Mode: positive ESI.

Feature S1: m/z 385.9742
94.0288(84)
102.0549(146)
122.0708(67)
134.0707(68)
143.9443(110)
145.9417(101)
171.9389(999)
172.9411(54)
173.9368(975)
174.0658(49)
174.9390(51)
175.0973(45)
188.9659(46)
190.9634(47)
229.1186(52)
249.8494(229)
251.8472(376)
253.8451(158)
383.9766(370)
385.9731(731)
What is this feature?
Likely inorganic or metal-containing ion. RT = 6.2 min

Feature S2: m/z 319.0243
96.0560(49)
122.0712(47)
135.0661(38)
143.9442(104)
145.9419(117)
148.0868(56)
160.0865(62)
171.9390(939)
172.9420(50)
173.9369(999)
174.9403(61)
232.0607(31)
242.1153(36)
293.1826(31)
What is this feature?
Not annotated. RT = 6.3 min

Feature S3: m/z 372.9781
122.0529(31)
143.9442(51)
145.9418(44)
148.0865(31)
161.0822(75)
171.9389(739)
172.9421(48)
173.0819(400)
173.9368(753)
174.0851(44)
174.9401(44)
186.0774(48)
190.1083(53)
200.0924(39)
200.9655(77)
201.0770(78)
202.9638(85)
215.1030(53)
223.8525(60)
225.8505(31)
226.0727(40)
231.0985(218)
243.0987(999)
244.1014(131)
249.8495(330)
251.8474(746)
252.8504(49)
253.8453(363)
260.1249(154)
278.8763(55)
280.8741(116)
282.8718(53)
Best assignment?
Likely inorganic or metal-containing ion. RT = 6.3 min

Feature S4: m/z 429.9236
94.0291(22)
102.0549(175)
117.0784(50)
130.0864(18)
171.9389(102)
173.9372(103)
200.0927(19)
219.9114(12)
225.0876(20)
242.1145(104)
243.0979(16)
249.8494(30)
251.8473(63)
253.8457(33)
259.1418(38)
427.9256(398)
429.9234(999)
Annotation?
Low-mass fragments fit 102.0549 C4H8NO2+, 94.0291 C5H4NO+. RT = 6.3 min

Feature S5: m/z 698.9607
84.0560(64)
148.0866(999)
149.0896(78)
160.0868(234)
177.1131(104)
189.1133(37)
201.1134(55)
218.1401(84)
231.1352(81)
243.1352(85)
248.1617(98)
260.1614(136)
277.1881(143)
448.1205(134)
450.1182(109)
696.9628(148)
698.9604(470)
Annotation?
Low-mass fragments fit 160.0868 C9H10N3+, 148.0866 C8H10N3+. RT = 6.3 min

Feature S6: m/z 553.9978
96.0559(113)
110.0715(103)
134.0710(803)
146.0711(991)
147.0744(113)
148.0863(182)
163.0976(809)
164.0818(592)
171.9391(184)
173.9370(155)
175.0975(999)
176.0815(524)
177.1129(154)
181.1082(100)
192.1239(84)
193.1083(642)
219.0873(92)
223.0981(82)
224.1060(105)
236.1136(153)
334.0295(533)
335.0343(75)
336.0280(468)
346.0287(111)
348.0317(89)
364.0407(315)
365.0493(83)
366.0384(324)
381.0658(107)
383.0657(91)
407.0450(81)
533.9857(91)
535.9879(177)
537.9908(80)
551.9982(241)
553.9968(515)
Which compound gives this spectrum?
Losses from the precursor: H2O to 535.9879. Low-mass fragments fit 163.0976 C8H11N4+, 148.0863 C8H10N3+, 146.0711 C8H8N3+, 134.0710 C7H8N3+. RT = 6.3 min

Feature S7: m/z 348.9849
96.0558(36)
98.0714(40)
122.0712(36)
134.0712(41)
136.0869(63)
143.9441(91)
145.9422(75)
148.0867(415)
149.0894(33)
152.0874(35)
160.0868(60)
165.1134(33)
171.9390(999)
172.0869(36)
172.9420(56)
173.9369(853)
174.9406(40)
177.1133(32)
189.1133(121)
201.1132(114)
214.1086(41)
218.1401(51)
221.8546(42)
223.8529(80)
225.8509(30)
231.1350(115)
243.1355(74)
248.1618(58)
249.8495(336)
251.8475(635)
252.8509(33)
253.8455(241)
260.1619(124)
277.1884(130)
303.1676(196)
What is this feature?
Low-mass fragments fit 148.0867 C8H10N3+, 136.0869 C7H10N3+. RT = 6.3 min

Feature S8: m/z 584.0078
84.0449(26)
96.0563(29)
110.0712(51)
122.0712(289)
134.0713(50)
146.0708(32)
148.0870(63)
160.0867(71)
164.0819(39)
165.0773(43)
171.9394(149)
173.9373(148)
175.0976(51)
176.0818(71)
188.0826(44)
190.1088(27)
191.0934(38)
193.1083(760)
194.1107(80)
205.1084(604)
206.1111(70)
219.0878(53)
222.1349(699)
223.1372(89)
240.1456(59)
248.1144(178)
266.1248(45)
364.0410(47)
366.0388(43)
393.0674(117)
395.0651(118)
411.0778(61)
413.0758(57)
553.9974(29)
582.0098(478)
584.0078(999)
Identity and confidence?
Low-mass fragments fit 160.0867 C9H10N3+, 122.0712 C6H8N3+, 110.0712 C5H8N3+. RT = 6.4 min

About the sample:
Source: Agelas (sponge)
Extract: dichloromethane-methanol (1:1)
Method: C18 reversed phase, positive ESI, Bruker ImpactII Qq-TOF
Material: frozen sponge tissue
Setting: Solomon Islands
Study: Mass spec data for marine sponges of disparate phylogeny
